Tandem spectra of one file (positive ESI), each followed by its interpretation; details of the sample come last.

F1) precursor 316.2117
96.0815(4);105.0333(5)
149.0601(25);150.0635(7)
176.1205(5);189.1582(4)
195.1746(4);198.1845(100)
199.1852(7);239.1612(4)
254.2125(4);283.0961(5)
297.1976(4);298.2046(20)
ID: Fragment formulas: 198.1845 C12H24NO+, 149.0601 C9H9O2+, 105.0333 C7H5O+. [M+H]+ of C16H29NO5; best candidate, uncertain: butoctamide semisuccinate, CCCCC(CC)CNC(=O)CC(C)OC(=O)CCC(=O)O. Elutes at 234 s.
Possible structures for C16H29NO5 [M+H]+ (probability): 0.61 butoctamide semisuccinate, CCCCC(CC)CNC(=O)CC(C)OC(=O)CCC(=O)O | 0.39 not listed

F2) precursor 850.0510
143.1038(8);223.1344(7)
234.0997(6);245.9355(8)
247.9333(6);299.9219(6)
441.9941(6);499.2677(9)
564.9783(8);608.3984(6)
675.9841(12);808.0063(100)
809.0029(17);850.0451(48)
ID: Neutral losses: C3H6 to 808.0063. Elutes at 234 s.

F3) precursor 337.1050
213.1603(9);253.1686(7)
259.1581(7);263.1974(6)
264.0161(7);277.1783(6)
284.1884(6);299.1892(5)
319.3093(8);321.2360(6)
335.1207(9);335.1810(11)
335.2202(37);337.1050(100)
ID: Best ion formula, uncertain: C18H18NaO5+. Another ion of the same compound would help confirm this. Elutes at 235 s.

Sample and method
Sample origin: Homo sapiens
Instrument: maXis
Preparation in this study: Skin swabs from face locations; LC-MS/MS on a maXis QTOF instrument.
This injection: material: facial skin swab; treatment: Colgate facial cleanser; time: day 14, 88 hours after use
Title: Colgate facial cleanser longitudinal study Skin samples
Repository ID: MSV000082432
